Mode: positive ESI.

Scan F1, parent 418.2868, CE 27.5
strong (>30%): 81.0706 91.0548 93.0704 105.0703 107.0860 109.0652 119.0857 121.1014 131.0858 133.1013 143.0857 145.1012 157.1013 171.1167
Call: By mass alone: 171.1167 C13H15+, 157.1013 C12H13+, 145.1012 C11H13+, 143.0857 C11H11+, 133.1013 C10H13+, 131.0858 C10H11+, 121.1014 C9H13+, 119.0857 C9H11+, 109.0652 C7H9O+, 107.0860 C8H11+, 105.0703 C8H9+, 93.0704 C7H9+, 91.0548 C7H7+. Possible markers: 91.0548 (benzyl or tropylium). Formula candidates: C26H41ClNO+, score 0.17; C25H41NO2P+, score 0.09. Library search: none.

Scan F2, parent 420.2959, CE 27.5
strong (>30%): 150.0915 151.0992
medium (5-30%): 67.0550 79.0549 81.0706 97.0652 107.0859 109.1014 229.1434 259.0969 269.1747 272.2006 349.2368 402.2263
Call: Formula candidates: C21H42NO7+, score 0.55; C22H46NO2S2+, score 0.09. If C21H42NO7+: fragments: 272.2006 C18H26NO+, 229.1434 C12H21O4+, 150.0915 C9H12NO+, 109.1014 C8H13+, 107.0859 C8H11+, 97.0652 C6H9O+, 81.0706 C6H9+, 79.0549 C6H7+, 67.0550 C5H7+. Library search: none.

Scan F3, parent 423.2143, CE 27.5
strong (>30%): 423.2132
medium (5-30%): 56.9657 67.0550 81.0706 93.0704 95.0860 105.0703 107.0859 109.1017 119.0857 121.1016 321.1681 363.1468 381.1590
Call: Ion C24H32NaO5+, likely [M+Na]+ of C24H32O5; structure open.
Fragment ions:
- m/z 67.0550 C5H7+
- m/z 81.0706 C6H9+
- m/z 93.0704 C7H9+
- m/z 95.0860 C7H11+
- m/z 105.0703 C8H9+
- m/z 107.0859 C8H11+
- m/z 109.1017 C8H13+
- m/z 119.0857 C9H11+
- m/z 121.1016 C9H13+
- m/z 321.1681 C16H26NaO5+
- m/z 423.2132 C24H32NaO5+ precursor

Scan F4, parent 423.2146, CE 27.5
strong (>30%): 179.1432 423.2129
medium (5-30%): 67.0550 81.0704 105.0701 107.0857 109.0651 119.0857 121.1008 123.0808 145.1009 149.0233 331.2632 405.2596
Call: Tentative composition C24H32NaO5+.
Fragment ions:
- m/z 67.0550 C5H7+
- m/z 81.0704 C6H9+
- m/z 105.0701 C8H9+
- m/z 107.0857 C8H11+
- m/z 109.0651 C7H9O+
- m/z 119.0857 C9H11+
- m/z 121.1008 C9H13+
- m/z 123.0808 C8H11O+
- m/z 145.1009 C11H13+
- m/z 149.0233 C8H5O3+
- m/z 179.1432 C12H19O+
- m/z 423.2129 C24H32NaO5+ precursor

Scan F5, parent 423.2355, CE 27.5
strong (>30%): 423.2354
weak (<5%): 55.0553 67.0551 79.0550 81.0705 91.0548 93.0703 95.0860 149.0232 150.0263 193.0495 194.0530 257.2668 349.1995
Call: Tentative composition C21H36NaO7+.
Fragment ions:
- m/z 55.0553 C4H7+
- m/z 67.0551 C5H7+
- m/z 79.0550 C6H7+
- m/z 81.0705 C6H9+
- m/z 91.0548 C7H7+
- m/z 93.0703 C7H9+
- m/z 95.0860 C7H11+
- m/z 149.0232 C8H5O3+
- m/z 193.0495 C10H9O4+
- m/z 349.1995 C18H30NaO5+
- m/z 423.2354 C21H36NaO7+ precursor

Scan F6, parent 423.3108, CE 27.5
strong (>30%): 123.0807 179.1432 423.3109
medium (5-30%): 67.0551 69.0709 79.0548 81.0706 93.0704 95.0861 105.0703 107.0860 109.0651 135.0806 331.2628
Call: Ion C25H43O5+, likely [M+H]+ of C25H42O5; structure open.
Fragment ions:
- m/z 67.0551 C5H7+
- m/z 69.0709 C5H9+
- m/z 79.0548 C6H7+
- m/z 81.0706 C6H9+
- m/z 93.0704 C7H9+
- m/z 95.0861 C7H11+
- m/z 105.0703 C8H9+
- m/z 107.0860 C8H11+
- m/z 109.0651 C7H9O+
- m/z 123.0807 C8H11O+
- m/z 135.0806 C9H11O+
- m/z 179.1432 C12H19O+
- m/z 423.3109 C25H43O5+ precursor
Chance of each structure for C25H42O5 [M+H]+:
- 16% CCCCCc1oc(C=CCCCCCCCCC(=O)OCC(O)CO)c(C)c1C (in silico)
- 84% not listed

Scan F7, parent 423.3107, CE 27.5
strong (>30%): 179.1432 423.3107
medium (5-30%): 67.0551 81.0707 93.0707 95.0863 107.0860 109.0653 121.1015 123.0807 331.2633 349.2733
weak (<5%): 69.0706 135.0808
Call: Ion C25H43O5+, likely [M+H]+ of C25H42O5; structure open.
Fragment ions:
- m/z 67.0551 C5H7+
- m/z 69.0706 C5H9+
- m/z 81.0707 C6H9+
- m/z 93.0707 C7H9+
- m/z 95.0863 C7H11+
- m/z 107.0860 C8H11+
- m/z 109.0653 C7H9O+
- m/z 121.1015 C9H13+
- m/z 123.0807 C8H11O+
- m/z 135.0808 C9H11O+
- m/z 179.1432 C12H19O+
- m/z 331.2633 C22H35O2+
- m/z 423.3107 C25H43O5+ precursor
Chance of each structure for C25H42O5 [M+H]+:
- 16% CCCCCc1oc(C=CCCCCCCCCC(=O)OCC(O)CO)c(C)c1C (in silico)
- 84% not listed

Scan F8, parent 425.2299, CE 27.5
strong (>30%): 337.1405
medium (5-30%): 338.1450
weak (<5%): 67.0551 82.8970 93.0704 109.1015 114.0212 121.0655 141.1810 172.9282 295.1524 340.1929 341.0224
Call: Tentative composition C24H34NaO5+.

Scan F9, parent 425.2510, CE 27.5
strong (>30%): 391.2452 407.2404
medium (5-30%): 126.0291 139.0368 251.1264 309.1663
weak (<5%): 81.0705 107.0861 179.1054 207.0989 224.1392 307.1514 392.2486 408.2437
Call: Losses from the precursor: H2O to 407.2404. Formula candidates: C21H38NaO7+, score 0.77. If right, neutral C21H38O7, [M+Na]+. If C21H38NaO7+: main product ions: 407.2404 C21H36NaO6+, 251.1264 C12H20NaO4+, 139.0368 C5H8NaO3+. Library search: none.

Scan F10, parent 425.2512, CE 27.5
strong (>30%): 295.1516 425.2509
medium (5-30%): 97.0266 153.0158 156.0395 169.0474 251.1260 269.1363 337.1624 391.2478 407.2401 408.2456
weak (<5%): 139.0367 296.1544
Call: Formula candidates: C21H38NaO7+, score 0.72. If right, neutral C21H38O7, [M+Na]+. If C21H38NaO7+: peaks explained: 407.2401 C21H36NaO6+, 337.1624 C16H26NaO6+, 295.1516 C14H24NaO5+, 269.1363 C12H22NaO5+, 251.1260 C12H20NaO4+, 169.0474 C6H10NaO4+, 153.0158 C5H6NaO4+, 139.0367 C5H8NaO3+, 97.0266 C3H6NaO2+. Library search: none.

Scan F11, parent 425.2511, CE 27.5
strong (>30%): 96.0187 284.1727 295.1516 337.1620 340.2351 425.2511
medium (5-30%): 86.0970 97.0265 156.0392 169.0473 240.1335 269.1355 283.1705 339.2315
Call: By mass alone: 86.0970 C5H12N+. Possible markers: 86.0970 (leucine or isoleucine immonium). No formula scored well. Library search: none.

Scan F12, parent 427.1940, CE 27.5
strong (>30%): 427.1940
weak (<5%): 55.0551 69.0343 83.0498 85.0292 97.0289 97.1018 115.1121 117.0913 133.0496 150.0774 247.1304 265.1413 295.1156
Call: Losses from the precursor: C6H10O5 to 265.1413, C6H12O6 to 247.1304. By mass alone: 150.0774 C6H8N5+, 133.0496 C5H9O4+, 117.0913 C6H13O2+, 115.1121 C7H15O+, 97.1018 C7H13+, 97.0289 C5H5O2+. No formula scored well. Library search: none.

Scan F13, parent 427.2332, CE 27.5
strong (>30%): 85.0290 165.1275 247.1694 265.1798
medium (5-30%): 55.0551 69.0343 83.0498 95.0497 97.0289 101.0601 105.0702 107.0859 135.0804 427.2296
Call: Ion C22H35O8+, likely [M+H]+ of C22H34O8; structure open.
Fragment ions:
- m/z 55.0551 C4H7+
- m/z 69.0343 C4H5O+
- m/z 83.0498 C5H7O+
- m/z 85.0290 C4H5O2+
- m/z 95.0497 C6H7O+
- m/z 97.0289 C5H5O2+
- m/z 101.0601 C5H9O2+
- m/z 105.0702 C8H9+
- m/z 107.0859 C8H11+
- m/z 135.0804 C9H11O+
- m/z 165.1275 C11H17O+
- m/z 247.1694 C16H23O2+
- m/z 265.1798 C16H25O3+
- m/z 427.2296 C22H35O8+ precursor

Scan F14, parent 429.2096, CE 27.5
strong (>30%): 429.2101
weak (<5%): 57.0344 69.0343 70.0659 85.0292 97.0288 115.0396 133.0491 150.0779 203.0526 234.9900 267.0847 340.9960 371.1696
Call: By mass alone: 150.0779 C6H8N5+, 115.0396 C5H7O3+, 97.0288 C5H5O2+. No formula scored well. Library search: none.

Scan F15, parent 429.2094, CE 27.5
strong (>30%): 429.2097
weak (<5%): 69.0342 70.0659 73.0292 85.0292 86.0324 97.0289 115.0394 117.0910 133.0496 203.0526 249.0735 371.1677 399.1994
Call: Losses from the precursor: CH2O to 399.1994. By mass alone: 133.0496 C5H9O4+, 117.0910 C6H13O2+, 115.0394 C5H7O3+, 97.0289 C5H5O2+. No formula scored well. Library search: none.
